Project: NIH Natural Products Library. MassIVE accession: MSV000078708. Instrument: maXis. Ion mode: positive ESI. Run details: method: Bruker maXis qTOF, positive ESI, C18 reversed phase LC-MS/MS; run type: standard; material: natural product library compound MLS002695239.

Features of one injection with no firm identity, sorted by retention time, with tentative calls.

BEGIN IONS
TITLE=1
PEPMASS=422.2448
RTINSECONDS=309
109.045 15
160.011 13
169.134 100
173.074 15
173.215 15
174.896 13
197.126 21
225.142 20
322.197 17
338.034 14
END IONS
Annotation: No confident formula. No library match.

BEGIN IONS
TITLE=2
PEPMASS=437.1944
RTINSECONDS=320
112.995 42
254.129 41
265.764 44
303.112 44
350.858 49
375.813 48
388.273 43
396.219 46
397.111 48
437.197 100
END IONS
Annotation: Best ion formula, uncertain: C24H30NaO6+. A better scan would help confirm this. Much of the strong signal is not assigned to this ion.

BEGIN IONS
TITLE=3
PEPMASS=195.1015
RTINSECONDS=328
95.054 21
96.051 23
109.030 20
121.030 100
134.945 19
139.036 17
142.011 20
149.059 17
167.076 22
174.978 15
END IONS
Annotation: C11H15O3+; most likely C11H14O3 as [M+H]+. No structure assigned. Much of the strong signal is not assigned to this ion.

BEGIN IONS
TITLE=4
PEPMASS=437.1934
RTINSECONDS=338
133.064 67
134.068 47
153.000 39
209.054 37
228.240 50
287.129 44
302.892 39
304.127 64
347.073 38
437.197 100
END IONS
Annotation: Best ion formula, uncertain: C24H30NaO6+. Another ion of the same compound would help confirm this. Much of the strong signal is not assigned to this ion.

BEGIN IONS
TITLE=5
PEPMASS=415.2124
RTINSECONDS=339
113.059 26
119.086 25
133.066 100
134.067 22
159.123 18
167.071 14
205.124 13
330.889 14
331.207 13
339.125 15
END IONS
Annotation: Best ion formula, uncertain: C24H31O6+. A better scan would help confirm this. (p = 0.85).
Annotated peaks: m/z 205.124 C13H17O2+; m/z 167.071 C9H11O3+; m/z 133.066 C9H9O+; m/z 119.086 C9H11+; m/z 113.059 C6H9O2+
Possible structures (probability): Schizandrin, COc1cc2c(c(OC)c1OC)-c1c(cc(OC)c(OC)c1OC)CC(C)(O)C(C)C2 as [M+H-H2O]+: 0.06; CCc1ccc(C2OC3COC(c4ccc(CC)cc4)OC3C(C(O)CO)O2)cc1 as [M+H]+: 0.04; Dimethyldibenzylidene sorbitol, Cc1ccc(C2OC3COC(c4ccc(C)c(C)c4)OC3C(C(O)CO)O2)cc1C as [M+H]+: 0.04; something else: 0.86

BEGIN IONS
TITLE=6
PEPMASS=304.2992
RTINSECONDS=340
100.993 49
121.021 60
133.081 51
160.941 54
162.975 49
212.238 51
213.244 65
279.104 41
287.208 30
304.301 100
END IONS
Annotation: Best ion formula, uncertain: C21H38N+. Much of the strong signal is not assigned to this ion.

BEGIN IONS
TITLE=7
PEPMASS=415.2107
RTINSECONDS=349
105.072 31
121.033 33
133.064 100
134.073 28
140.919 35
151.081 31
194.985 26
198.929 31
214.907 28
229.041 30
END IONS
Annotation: Best ion formula, uncertain: C24H31O6+. A better scan would help confirm this. Much of the strong signal is not assigned to this ion.

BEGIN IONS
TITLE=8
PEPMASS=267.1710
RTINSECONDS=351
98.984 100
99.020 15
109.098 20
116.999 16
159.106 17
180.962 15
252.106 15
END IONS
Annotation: C12H28O4P+; most likely C12H27O4P as [M+H]+. No structure assigned. Class: Organic phosphoric acids and derivatives. (p = 0.88).
Annotated peaks: m/z 99.020 CH8O3P+; m/z 98.984 H4O4P+
Possible structures for C12H27O4P [M+H]+ (probability): Tributyl phosphate, CCCCOP(=O)(OCCCC)OCCCC: 0.21; something else: 0.79

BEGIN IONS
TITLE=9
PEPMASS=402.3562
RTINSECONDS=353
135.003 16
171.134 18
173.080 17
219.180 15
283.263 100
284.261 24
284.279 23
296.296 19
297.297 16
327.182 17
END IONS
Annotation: Best ion formula, uncertain: C23H48NO4+. (p = 0.64).
Annotated peaks: m/z 296.296 C19H38NO+; m/z 284.261 C17H34NO2+; m/z 283.263 C18H35O2+; m/z 173.080 C8H13O4+

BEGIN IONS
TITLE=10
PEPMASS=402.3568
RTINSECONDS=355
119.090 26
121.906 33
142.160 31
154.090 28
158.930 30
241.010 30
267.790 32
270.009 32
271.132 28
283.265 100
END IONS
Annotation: Best ion formula, uncertain: C23H48NO4+. A better scan would help confirm this. Much of the strong signal is not assigned to this ion.

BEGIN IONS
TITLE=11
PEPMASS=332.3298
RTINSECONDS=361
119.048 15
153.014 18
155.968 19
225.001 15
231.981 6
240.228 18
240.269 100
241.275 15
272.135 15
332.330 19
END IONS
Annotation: Tentatively Benzyl-dimethyl-tetradecylammonium, CCCCCCCCCCCCCC[N+](C)(C)Cc1ccccc1 or a related isomer (C23H42N, [M]+).

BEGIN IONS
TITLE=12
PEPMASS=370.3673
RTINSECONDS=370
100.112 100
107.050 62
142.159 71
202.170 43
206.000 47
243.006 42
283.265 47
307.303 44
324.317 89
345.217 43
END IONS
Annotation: Best ion formula, uncertain: C23H48NO2+. Much of the strong signal is not assigned to this ion.

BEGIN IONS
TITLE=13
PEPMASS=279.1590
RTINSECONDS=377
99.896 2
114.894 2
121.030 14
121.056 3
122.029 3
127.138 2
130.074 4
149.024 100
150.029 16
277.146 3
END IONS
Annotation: C16H23O4+; most likely C16H22O4 as [M+H]+. No structure assigned. Class: Benzene and substituted derivatives. A better scan would help confirm this. (p = 0.87).
Annotated peaks: m/z 149.024 C8H5O3+; m/z 121.030 C7H5O2+
Possible structures for C16H22O4 [M+H]+ (probability): Dibutyl phthalate, CCCCOC(=O)c1ccccc1C(=O)OCCCC: 0.35; Diisobutyl phthalate, CC(C)COC(=O)c1ccccc1C(=O)OCC(C)C: 0.05; something else: 0.60

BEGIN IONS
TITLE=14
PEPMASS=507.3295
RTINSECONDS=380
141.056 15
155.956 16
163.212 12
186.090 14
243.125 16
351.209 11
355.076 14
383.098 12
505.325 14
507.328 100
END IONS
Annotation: Best ion formula, uncertain: C29H47O7+. A better scan would help confirm this.

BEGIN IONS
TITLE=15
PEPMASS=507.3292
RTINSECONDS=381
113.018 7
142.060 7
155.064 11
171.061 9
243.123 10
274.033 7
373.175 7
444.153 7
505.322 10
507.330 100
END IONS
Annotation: Best ion formula, uncertain: C29H47O7+. A better scan would help confirm this.

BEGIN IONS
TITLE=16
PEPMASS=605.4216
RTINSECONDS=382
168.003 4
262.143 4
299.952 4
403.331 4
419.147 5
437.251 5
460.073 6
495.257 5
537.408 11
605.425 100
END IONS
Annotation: Best ion formula, uncertain: C30H62NaO10+. Another ion of the same compound would help confirm this.

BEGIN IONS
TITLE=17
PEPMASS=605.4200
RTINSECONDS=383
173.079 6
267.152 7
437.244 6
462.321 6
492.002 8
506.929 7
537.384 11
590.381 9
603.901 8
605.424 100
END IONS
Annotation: Best ion formula, uncertain: C30H62NaO10+. Another ion of the same compound would help confirm this.

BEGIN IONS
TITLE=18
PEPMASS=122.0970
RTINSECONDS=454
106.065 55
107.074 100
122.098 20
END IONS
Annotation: C8H12N+; most likely C8H11N as [M+H]+. No structure assigned. (p = 0.77).
Annotated peaks: m/z 122.098 C8H12N+ precursor; m/z 106.065 C7H8N+
Possible structures for C8H11N [M+H]+ (probability): N,N-Dimethylaniline, CN(C)c1ccccc1: 0.09; 3,5-Xylidine, Cc1cc(C)cc(N)c1: 0.06; 2,4,6-Trimethylpyridine, Cc1cc(C)nc(C)c1: 0.06; 2,4-Dimethylaniline, Cc1ccc(N)c(C)c1: 0.06; something else: 0.73

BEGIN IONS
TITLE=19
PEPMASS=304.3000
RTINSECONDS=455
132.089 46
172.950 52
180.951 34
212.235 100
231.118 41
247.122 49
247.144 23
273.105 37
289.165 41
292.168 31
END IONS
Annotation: Tentatively Benzododecinium, CCCCCCCCCCCC[N+](C)(C)Cc1ccccc1 or a related isomer (C21H38N, [M]+). Much of the strong signal is not assigned to this ion.

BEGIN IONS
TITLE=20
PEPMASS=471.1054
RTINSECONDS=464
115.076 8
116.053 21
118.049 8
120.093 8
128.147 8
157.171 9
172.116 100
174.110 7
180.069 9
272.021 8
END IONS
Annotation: Candidate ion formulas, none certain: C19H23N2O10S+ (score 0.15, explains 75%). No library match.

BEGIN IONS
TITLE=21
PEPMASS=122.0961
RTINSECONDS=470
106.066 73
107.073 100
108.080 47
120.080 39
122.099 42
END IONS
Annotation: [M+H]+ of C8H11N; best candidate, uncertain: N,N-Dimethylaniline, CN(C)c1ccccc1. Class: Pyridines and derivatives. (p = 0.59).
Annotated peaks: m/z 108.080 C7H10N+; m/z 106.066 C7H8N+
Possible structures for C8H11N [M+H]+ (probability): N,N-Dimethylaniline, CN(C)c1ccccc1: 0.59; 2,4,6-Trimethylpyridine, Cc1cc(C)nc(C)c1: 0.05; something else: 0.36

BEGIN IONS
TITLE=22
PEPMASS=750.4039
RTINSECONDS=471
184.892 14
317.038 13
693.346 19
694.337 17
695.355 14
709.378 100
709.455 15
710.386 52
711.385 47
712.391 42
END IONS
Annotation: Candidate ion formulas, none certain: C39H60NO13+ (score 0.09, explains 64%). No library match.

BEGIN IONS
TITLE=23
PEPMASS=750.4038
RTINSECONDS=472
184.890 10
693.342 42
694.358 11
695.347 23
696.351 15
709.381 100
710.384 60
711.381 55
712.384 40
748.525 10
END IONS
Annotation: Candidate ion formulas, none certain: C39H60NO13+ (score 0.11, explains 80%). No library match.

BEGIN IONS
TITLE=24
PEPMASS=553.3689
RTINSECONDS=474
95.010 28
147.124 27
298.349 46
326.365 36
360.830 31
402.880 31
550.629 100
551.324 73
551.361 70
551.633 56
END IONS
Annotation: No confident formula. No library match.

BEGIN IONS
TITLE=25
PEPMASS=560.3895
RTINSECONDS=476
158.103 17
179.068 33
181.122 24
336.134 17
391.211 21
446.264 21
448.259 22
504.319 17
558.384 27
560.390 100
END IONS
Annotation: Best ion formula, uncertain: C31H55NNaO6+. A better scan would help confirm this.

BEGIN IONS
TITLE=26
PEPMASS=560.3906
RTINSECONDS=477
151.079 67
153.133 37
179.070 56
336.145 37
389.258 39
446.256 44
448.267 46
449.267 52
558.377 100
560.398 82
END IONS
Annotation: Best ion formula, uncertain: C31H55NNaO6+. A better scan would help confirm this.

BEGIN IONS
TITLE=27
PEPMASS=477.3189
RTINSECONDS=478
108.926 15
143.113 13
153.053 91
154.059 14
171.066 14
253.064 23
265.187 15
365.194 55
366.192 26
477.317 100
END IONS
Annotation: Best ion formula, uncertain: C26H46NaO6+. A better scan would help confirm this.

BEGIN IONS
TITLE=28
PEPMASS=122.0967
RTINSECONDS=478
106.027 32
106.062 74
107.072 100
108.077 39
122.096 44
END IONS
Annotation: Composition C8H12N+; not identified further. A better scan would help confirm this. Much of the strong signal is not assigned to this ion.

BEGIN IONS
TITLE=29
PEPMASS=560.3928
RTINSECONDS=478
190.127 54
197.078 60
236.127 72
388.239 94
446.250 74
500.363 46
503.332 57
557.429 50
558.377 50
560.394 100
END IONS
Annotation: Best ion formula, uncertain: C31H55NNaO6+. A better scan would help confirm this.

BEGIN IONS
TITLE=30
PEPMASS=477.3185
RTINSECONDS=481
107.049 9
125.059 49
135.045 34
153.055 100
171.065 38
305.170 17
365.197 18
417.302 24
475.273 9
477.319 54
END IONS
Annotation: C26H46NaO6+; most likely C26H46O6 as [M+Na]+. No structure assigned. (p = 0.85).
Annotated peaks: m/z 477.319 C26H46NaO6+ precursor; m/z 365.197 C18H30NaO6+; m/z 305.170 C16H26NaO4+; m/z 153.055 C8H9O3+; m/z 135.045 C8H7O2+; m/z 107.049 C7H7O+
Possible structures for C26H46O6 [M+Na]+ (probability): CCCCC(CC)COC(=O)C1CCC(OC(C)=O)CC1C(=O)OCC(CC)CCCC (in silico): 0.06; CCCCC(CC)COC(=O)C1CC(OC(C)=O)CC(C(=O)OCC(CC)CCCC)C1 (in silico): 0.04; something else: 0.90
